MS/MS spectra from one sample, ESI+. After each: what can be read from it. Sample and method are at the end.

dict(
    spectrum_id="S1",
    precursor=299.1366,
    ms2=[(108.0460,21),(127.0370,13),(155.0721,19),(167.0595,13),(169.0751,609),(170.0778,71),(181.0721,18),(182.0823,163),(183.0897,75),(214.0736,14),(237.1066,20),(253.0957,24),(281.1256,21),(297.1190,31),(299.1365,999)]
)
Formula candidates: C10H24N2O6P+ (score 0.11, explains 93%). RT 210 s.

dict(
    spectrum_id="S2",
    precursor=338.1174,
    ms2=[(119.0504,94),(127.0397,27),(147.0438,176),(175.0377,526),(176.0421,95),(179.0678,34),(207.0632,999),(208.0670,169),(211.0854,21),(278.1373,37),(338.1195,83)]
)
Formula candidates: C15H20N3O4S+ (score 0.11, explains 95%). RT 211 s.

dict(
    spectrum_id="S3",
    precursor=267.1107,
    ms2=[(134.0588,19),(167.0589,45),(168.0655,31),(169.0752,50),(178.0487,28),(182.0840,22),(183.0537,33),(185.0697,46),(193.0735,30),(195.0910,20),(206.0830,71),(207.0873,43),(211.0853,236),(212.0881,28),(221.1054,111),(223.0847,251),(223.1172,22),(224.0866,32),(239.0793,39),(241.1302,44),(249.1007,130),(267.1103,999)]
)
Ion C16H15N2O2+, likely [M+H]+ of C16H14N2O2; structure open. RT 218 s.
Ranked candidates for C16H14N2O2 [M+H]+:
O=CCCCC(=O)c1nccc2c1[nH]c1ccccc12 (in silico) (11%)
CC(=O)CCC(=O)c1nccc2c1[nH]c1ccccc12 (in silico) (5%)
something else (84%)
Peaks:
267.1103 C16H15N2O2+ (precursor)
249.1007 C16H13N2O+ (loss of H2O)
239.0793 C14H11N2O2+ (loss of C2H4)
223.0847 C14H11N2O+ (loss of C2H4O)
221.1054 C15H13N2+ (loss of CH2O2)
211.0853 C13H11N2O+ (loss of C3H4O)
195.0910 C13H11N2+ (loss of C3H4O2)
185.0697 C11H9N2O+ (loss of C5H6O)
183.0537 C11H7N2O+ (loss of C5H8O)
169.0752 C11H9N2+ (loss of C5H6O2)
167.0589 C11H7N2+ (loss of C5H8O2)
134.0588 C8H8NO+ (loss of C8H7NO)

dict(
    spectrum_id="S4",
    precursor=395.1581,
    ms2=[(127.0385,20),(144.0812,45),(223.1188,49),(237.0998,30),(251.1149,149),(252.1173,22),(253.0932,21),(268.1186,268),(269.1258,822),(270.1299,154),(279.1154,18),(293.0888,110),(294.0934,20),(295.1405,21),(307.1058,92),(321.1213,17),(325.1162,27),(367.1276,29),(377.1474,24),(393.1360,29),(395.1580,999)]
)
Ion formula probably C17H23N4O7+. Another ion of the same compound would help confirm this. RT 221 s.
Peaks:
395.1580 C17H23N4O7+ (precursor)
307.1058 C13H15N4O5+ (loss of C4H8O2)
293.0888 C12H13N4O5+ (loss of C5H10O2)
268.1186 C13H18NO5+ (loss of C4H5N3O2)
144.0812 C10H10N+

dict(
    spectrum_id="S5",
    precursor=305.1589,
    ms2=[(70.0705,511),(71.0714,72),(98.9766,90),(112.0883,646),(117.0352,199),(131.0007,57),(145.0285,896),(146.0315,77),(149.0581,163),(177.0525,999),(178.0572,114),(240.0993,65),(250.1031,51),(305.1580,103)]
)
Ion C15H21N4O3+, likely [M+H]+ of C15H20N4O3; structure open. Class: Cinnamic acids and derivatives. RT 225 s.
Ranked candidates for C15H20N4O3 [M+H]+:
COc1cc(C=CC(=O)NC2CCCN2C(=N)N)ccc1O (in silico) (17%)
COc1ccc(C=CC(=O)NC2CCCN2C(=N)N)cc1O (6%)
something else (77%)
Peaks:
305.1580 C15H21N4O3+ (precursor)
145.0285 C9H5O2+ (loss of C6H16N4O)
117.0352 C8H5O+ (loss of C7H16N4O2)

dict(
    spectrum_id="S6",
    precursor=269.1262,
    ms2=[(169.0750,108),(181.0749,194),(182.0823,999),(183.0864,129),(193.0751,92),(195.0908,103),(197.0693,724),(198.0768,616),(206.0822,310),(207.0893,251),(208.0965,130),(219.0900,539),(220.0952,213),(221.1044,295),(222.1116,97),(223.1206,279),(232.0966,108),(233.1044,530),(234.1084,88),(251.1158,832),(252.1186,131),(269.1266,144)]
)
[M+H]+ of C16H16N2O2; a weak lead is 5-(9H-pyrido[3,4-b]indol-1-yl)pent-2-ene-1,5-diol, OCC=CCC(O)c1nccc2c1[nH]c1ccccc12 or something close to it. RT 226 s.
Ranked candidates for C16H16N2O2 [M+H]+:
5-(9H-pyrido[3,4-b]indol-1-yl)pent-2-ene-1,5-diol, OCC=CCC(O)c1nccc2c1[nH]c1ccccc12 (40%)
[(2R,5S)-5-(9H-pyrido[3,4-b]indol-1-yl)oxolan-2-yl]methanol, OCC1CCC(c2nccc3c2[nH]c2ccccc23)O1 (8%)
C=C(CO)CC(O)c1nccc2c1[nH]c1ccccc12 (in silico) (4%)
something else (48%)
Peaks:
269.1266 C16H17N2O2+ (precursor)
251.1158 C16H15N2O+ (loss of H2O)
223.1206 C15H15N2+ (loss of CH2O2)
219.0900 C15H11N2+ (loss of CH6O2)
207.0893 C14H11N2+ (loss of C2H6O2)
197.0693 C12H9N2O+ (loss of C4H8O)
195.0908 C13H11N2+ (loss of C3H6O2)
193.0751 C13H9N2+ (loss of C3H8O2)
181.0749 C12H9N2+ (loss of C4H8O2)
169.0750 C11H9N2+ (loss of C5H8O2)

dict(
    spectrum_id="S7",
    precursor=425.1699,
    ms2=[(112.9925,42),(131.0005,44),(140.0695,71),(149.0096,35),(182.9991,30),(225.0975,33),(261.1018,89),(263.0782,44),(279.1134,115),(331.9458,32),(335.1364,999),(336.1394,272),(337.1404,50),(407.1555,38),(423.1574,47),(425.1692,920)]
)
Neutral losses: C6H10O4 to 279.1134. Formula candidates: C15H29N4O8S+ (score 0.17, explains 96%). RT 233 s.

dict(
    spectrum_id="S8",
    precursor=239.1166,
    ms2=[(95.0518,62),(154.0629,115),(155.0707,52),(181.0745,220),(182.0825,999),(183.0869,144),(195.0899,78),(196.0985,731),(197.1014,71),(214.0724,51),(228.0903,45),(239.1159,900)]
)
Tentatively 4-(5H-pyrido[4,3-b]indol-7-yl)butan-2-one, CC(=O)CCc1ccc2c(c1)[nH]c1ccncc12 (C15H14N2O, [M+H]+). RT 239 s.
Ranked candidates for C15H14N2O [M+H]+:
4-(5H-pyrido[4,3-b]indol-7-yl)butan-2-one, CC(=O)CCc1ccc2c(c1)[nH]c1ccncc12 (55%)
something else (45%)
Peaks:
239.1159 C15H15N2O+ (precursor)
195.0899 C13H11N2+ (loss of C2H4O)
181.0745 C12H9N2+ (loss of C3H6O)

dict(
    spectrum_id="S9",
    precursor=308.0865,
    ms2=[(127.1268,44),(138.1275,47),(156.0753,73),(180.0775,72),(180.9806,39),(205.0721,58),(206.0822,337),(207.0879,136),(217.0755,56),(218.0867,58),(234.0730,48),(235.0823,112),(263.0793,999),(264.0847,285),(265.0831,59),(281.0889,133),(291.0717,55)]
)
Formula candidates: C13H14N3O6+ (score 0.58, explains 75%). Top candidate: [M+H]+ of C13H13N3O6. Assuming C13H14N3O6+: fragment formulas: 206.0822 C11H12NO3+, 180.0775 C8H10N3O2+, 156.0753 C6H10N3O2+. RT 284 s.

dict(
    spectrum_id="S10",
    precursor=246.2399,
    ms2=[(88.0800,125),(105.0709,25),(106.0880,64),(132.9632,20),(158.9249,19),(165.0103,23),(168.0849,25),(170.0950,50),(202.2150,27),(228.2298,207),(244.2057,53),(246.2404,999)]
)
The ion is C14H32NO2+. This scan alone may not settle the call. RT 311 s.

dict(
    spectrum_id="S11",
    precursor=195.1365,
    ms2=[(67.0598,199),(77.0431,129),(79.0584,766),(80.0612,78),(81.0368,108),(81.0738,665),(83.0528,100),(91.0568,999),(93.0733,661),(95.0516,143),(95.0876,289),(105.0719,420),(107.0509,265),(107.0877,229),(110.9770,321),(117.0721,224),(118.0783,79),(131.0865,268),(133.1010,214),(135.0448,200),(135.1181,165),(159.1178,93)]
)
Unassigned. RT 320 s.

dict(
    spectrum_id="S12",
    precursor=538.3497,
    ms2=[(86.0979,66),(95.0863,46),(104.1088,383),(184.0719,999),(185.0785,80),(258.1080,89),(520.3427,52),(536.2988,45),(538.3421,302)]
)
Likely the lipid LPC 18:1;O (C26H52NO8P, [M+H]+). RT 361 s.
Peaks:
520.3427 C26H51NO7P+ (loss of H2O)
258.1080 C8H21NO6P+
184.0719 C5H15NO4P+
104.1088 C5H14NO+
95.0863 C7H11+
86.0979 C5H12N+

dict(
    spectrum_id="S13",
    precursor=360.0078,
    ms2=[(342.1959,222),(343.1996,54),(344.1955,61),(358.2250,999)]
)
Ion formula probably C13H11N3NaO4S2+. Much of the strong signal is not assigned to this ion. RT 376 s.

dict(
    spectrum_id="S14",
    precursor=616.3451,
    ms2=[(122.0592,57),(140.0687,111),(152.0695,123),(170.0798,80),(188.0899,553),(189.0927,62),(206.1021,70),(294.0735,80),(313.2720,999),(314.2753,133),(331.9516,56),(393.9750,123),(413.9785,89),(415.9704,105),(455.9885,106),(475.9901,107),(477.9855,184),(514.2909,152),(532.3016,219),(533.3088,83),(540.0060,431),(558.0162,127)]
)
Ion C27H55NO12P+, likely [M+H]+ of C27H54NO12P; structure open. Class: Glycerophospholipids. RT 414 s.
Ranked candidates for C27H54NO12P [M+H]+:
CCCCCCCCCCCCCCCC(=O)OCC(O)COP(=O)(O)OCCNCC1(O)OCC(O)C(O)C1O (41%)
CCCCCCCCCCCCCCCC(=O)OC(CO)COP(=O)(O)OCCNCC1(O)OCC(O)C(O)C1O (13%)
something else (46%)
Peaks:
533.3088 C23H50O11P+ (loss of C4H5NO)
532.3016 C26H47NO8P+ (loss of CH8O4)
313.2720 C19H37O3+
206.1021 C8H16NO5+
188.0899 C8H14NO4+
170.0798 C8H12NO3+
152.0695 C8H10NO2+
140.0687 C7H10NO2+
122.0592 C7H8NO+

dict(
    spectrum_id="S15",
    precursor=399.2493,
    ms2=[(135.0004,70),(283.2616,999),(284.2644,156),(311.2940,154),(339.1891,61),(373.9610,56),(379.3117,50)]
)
Ion formula probably C18H40O7P+. Much of the strong signal is not assigned to this ion. RT 450 s.

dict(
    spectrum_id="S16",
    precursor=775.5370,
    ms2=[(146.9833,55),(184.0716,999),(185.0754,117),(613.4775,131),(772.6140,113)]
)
Likely the lipid SM 39:8;O3 (C44H75N2O7P, [M+H]+). RT 516 s.
Peaks:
184.0716 C5H15NO4P+
146.9833 C4H4O4P+

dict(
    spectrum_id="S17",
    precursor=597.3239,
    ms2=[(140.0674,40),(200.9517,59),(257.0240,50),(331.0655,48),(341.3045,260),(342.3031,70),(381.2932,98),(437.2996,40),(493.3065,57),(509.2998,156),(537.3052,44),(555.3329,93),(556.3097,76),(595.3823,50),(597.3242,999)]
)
Ion C29H50NaO11+, likely [M+Na]+ of C29H50O11; structure open. Class: Carboxylic acids and derivatives. This scan alone may not settle the call. RT 557 s.
Ranked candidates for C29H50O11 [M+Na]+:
CCCCCCCCCCCCCCCCCC(=O)OCC(O)COC(=O)C(OC(C)=O)C(OC(C)=O)C(=O)O (22%)
CCCCCCCCCCCCCCCCCC(=O)OCC(O)COC(=O)C(OC(C)=O)C(OCC=O)C(=O)O (8%)
CCCCCCCCCCCCCCCCCC(=O)OCC(CO)OC(=O)C(OC(C)=O)C(OC(C)=O)C(=O)O (5%)
something else (65%)
Peaks:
597.3242 C29H50NaO11+ (precursor)
509.2998 C24H45O11+ (loss of C5H5Na)
493.3065 C24H45O10+ (loss of C5H5NaO)
381.2932 C21H42NaO4+
341.3045 C21H41O3+
200.9517 C2HO11+

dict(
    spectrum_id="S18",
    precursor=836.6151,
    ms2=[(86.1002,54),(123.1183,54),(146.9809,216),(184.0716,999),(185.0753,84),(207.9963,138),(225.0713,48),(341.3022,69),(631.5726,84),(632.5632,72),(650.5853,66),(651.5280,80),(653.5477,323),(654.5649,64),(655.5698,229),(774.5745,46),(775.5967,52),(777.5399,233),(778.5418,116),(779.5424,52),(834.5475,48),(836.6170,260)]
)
Ion formula probably C46H88NNaO8P+. Class: Glycerophospholipids. Another ion of the same compound would help confirm this. RT 570 s.
Peaks:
836.6170 C46H88NNaO8P+ (precursor)
777.5399 C43H79NaO8P+ (loss of C3H9N)
341.3022 C21H41O3+
146.9809 C2H5NaO4P+
123.1183 C9H15+

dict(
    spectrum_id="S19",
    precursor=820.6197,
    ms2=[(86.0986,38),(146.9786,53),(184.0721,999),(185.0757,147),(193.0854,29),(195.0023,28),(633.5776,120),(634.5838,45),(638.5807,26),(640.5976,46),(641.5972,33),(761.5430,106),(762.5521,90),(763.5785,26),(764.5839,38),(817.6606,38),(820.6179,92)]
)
Ion C48H87NO7P+, likely [M+H]+ of C48H86NO7P; structure open. Class: Glycerophospholipids. RT 571 s.
Peaks:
820.6179 C48H87NO7P+ (precursor)
761.5430 C45H78O7P+ (loss of C3H9N)
184.0721 C5H15NO4P+

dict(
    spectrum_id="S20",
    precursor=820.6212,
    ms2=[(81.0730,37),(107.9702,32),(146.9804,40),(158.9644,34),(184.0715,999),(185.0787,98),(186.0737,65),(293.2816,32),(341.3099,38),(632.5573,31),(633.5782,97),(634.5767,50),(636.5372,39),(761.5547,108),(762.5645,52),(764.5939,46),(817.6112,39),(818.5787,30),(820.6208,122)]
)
Ion C48H87NO7P+, likely [M+H]+ of C48H86NO7P; structure open. RT 602 s.
Peaks:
820.6208 C48H87NO7P+ (precursor)
764.5939 C45H83NO6P+ (loss of C3H4O)
761.5547 C45H78O7P+ (loss of C3H9N)
634.5767 C40H76NO4+ (loss of C8H11O3P)
185.0787 C9H13O4+
184.0715 C5H15NO4P+

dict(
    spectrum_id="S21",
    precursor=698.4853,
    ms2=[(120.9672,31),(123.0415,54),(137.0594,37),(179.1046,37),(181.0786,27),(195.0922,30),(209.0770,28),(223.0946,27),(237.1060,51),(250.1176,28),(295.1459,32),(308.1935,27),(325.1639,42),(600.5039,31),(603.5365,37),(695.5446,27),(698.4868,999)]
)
Ion formula probably C39H70O8P+. What was isolated is the M+1 isotope of that ion. RT 662 s.

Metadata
Source given for the study: food metagenome
Acquired on: maXis
Material: food and beverage
Method: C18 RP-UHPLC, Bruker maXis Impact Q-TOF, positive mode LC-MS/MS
Extract: ethanol
Dataset: Global Foodomics dataset 3500
MassIVE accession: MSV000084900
